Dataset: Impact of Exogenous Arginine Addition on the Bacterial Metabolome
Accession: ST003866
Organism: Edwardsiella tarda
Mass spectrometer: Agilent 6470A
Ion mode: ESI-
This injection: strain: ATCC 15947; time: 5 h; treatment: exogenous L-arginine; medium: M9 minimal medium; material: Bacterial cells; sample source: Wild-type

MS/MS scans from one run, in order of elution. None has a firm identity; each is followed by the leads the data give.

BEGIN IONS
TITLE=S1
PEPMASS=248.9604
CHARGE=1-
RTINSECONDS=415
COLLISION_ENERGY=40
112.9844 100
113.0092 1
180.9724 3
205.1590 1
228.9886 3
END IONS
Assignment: Probably not a sample metabolite as such: salt cluster ion, C4O4F6Na-.

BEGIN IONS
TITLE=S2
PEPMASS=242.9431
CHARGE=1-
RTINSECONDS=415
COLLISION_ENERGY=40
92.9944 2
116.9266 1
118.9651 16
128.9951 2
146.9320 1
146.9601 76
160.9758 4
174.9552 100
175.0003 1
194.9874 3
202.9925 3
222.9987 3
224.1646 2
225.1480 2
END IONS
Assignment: Tentative formulas, best first: C4H5O8P2-, score 0.20. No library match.

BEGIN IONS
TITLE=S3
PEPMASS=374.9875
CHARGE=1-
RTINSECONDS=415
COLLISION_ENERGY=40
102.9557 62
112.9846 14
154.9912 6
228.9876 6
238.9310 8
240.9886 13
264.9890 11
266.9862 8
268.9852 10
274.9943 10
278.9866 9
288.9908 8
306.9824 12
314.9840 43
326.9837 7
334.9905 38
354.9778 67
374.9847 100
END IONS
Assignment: Mass differences fit HF to 354.9778. No confident formula. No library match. The spectrum may be mixed.

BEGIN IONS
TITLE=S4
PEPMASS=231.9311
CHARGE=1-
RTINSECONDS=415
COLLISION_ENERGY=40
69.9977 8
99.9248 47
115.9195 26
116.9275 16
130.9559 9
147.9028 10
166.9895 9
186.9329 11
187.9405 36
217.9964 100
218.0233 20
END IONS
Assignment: Likely inorganic or metal-containing ion.

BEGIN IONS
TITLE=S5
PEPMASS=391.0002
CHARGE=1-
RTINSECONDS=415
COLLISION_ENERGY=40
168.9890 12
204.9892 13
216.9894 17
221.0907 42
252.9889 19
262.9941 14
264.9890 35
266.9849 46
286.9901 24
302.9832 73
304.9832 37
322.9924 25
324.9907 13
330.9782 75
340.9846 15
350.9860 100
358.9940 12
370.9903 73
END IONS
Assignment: Mass differences fit HF to 370.9903, C2H4O2 to 330.9782. No confident formula. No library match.

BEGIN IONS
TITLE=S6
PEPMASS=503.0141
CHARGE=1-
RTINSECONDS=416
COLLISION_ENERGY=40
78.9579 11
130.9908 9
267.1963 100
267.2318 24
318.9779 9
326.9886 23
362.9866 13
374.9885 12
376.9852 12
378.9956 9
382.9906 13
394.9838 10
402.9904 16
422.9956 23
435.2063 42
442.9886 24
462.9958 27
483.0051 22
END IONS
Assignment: No confident formula. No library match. The spectrum may be mixed.

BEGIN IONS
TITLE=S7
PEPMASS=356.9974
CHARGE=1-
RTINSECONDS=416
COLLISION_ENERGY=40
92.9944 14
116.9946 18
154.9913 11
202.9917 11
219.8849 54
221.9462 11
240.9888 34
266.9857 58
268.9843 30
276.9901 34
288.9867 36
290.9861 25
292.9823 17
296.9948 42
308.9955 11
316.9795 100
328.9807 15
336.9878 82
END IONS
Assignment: Mass differences fit HF to 336.9878. No confident formula. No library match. The spectrum may be mixed.

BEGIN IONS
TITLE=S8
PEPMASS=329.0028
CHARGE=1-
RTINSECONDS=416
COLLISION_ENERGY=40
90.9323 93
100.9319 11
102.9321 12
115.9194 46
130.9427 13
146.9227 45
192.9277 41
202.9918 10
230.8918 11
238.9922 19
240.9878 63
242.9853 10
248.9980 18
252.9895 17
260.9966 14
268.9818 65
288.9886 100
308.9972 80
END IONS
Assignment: Mass differences fit HF to 308.9972, C2H4O2 to 268.9818. No confident formula. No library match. The spectrum may be mixed.

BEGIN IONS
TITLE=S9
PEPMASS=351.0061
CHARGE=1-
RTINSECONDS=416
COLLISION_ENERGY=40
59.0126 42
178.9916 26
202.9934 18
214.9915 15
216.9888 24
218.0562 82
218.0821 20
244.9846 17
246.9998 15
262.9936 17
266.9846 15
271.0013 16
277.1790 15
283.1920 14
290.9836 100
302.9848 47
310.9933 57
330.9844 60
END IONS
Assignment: Mass differences fit C2H4O2 to 290.9836. No confident formula. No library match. The spectrum may be mixed.

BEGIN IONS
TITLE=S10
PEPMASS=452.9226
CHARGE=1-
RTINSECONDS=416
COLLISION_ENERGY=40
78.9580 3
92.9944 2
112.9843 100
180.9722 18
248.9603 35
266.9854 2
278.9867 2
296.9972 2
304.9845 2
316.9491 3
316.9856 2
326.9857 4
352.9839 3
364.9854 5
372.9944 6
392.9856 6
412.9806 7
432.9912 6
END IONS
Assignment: Likely inorganic or metal-containing ion.

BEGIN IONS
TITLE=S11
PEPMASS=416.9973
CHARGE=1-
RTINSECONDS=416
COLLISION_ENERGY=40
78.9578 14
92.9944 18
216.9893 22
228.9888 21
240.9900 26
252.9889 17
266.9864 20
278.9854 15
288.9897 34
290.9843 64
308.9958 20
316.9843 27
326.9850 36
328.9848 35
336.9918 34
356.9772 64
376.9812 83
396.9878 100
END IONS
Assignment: Mass differences fit HF to 396.9878, C2H4O2 to 356.9772. No confident formula. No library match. The spectrum may be mixed.

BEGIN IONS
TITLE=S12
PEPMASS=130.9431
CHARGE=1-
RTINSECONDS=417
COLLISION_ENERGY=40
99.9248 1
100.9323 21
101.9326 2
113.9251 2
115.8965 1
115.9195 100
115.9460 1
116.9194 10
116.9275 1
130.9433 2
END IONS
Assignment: Likely inorganic or metal-containing ion.

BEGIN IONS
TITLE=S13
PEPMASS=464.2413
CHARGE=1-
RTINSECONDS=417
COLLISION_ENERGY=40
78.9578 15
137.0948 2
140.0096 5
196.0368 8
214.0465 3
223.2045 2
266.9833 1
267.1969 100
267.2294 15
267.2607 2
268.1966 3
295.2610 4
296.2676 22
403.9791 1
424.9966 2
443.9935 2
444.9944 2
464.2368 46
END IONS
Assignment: Probably PE 16:1, C21H40NO8P, as [M-H]-.
Fragment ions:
  78.9578 O3P-
  140.0096 C2H7NO4P-
  267.2294 C17H31O2- (loss of C4H8NO6P)
  464.2368 precursor

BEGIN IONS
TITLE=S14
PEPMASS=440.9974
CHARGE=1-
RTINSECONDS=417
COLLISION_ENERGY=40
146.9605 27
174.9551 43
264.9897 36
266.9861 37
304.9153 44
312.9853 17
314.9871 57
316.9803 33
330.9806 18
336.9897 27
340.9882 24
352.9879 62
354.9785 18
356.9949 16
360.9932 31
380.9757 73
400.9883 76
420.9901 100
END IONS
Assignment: Likely inorganic or metal-containing ion. This scan alone may not settle the call. The spectrum may be mixed.

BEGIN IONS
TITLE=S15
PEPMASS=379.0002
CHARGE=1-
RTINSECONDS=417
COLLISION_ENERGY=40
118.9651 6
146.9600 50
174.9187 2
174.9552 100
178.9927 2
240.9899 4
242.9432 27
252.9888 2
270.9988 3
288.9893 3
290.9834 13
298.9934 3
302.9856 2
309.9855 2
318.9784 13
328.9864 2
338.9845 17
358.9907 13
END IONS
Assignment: Likely inorganic or metal-containing ion. The spectrum may be mixed.

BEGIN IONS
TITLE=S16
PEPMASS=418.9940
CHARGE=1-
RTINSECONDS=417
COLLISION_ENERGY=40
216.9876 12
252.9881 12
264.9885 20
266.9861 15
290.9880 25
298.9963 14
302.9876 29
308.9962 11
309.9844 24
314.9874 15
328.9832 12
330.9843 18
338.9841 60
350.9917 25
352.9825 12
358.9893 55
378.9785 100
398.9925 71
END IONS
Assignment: Likely metal adduct ion. The spectrum may be mixed.

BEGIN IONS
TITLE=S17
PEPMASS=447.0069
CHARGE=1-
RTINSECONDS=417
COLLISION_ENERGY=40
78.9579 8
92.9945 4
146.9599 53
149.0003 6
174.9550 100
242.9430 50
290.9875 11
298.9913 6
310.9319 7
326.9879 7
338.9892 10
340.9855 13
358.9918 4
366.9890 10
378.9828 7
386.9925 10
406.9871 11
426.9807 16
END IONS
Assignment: Likely inorganic or metal-containing ion. This scan alone may not settle the call. The spectrum may be mixed.

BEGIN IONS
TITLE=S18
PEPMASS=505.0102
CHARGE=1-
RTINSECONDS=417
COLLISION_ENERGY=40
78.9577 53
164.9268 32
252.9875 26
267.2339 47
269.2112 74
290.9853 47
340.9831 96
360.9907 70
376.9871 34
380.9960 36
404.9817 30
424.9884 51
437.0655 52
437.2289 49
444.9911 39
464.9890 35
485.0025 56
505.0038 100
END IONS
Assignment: Mass differences fit HF to 485.0025, C2H4O2 to 444.9911. No confident formula. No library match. The spectrum may be mixed.

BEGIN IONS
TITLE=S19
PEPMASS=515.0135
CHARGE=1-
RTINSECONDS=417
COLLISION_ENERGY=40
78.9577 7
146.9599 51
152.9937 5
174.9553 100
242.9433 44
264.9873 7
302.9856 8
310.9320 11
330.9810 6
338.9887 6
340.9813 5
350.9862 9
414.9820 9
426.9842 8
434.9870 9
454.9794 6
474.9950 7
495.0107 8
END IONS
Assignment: Likely inorganic or metal-containing ion. This scan alone may not settle the call. The spectrum may be mixed.

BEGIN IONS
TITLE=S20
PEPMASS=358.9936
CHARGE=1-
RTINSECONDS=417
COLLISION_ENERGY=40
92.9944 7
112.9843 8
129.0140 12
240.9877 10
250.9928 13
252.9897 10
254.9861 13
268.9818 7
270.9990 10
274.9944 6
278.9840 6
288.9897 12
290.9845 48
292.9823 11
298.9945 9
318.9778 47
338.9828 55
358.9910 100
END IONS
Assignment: Likely inorganic or metal-containing ion. This scan alone may not settle the call.

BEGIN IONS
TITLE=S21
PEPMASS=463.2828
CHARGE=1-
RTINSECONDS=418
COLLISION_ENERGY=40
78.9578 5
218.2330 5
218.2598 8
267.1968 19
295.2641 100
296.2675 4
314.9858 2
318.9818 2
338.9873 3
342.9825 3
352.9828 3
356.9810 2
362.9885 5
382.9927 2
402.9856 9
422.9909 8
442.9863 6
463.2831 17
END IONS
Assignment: Tentative composition C23H44O7P-. The call may need more than this one scan. The spectrum may be mixed.
Fragment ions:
  78.9578 O3P-
  267.1968 C16H27O3- (loss of C7H17O4P)
  295.2641 C19H35O2- (loss of C4H9O5P)
  463.2831 precursor

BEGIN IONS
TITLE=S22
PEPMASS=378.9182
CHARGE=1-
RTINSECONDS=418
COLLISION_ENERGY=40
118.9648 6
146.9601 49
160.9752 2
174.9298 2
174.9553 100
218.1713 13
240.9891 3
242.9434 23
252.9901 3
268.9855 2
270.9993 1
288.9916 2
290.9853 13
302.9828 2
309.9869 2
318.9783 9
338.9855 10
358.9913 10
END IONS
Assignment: Likely inorganic or metal-containing ion.

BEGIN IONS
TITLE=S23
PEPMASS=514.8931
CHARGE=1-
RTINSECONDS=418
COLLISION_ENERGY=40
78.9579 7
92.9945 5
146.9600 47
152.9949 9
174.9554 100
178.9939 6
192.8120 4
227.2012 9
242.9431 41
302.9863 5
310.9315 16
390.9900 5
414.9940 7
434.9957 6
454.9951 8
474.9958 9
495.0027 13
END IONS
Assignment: Likely inorganic or metal-containing ion. This scan alone may not settle the call. The spectrum may be mixed.

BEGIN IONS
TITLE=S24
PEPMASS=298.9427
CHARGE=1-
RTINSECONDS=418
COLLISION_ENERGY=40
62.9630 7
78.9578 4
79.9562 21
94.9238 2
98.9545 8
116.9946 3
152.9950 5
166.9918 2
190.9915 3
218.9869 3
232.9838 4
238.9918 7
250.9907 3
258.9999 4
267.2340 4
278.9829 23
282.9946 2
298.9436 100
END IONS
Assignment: Likely inorganic or metal-containing ion. This scan alone may not settle the call. The spectrum may be mixed.

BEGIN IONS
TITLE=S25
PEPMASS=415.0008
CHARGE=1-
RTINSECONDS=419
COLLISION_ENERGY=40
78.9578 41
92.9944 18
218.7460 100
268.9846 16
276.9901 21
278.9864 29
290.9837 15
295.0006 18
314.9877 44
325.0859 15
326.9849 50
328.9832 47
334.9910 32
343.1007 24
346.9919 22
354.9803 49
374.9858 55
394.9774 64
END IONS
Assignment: Likely inorganic or metal-containing ion. The spectrum may be mixed.
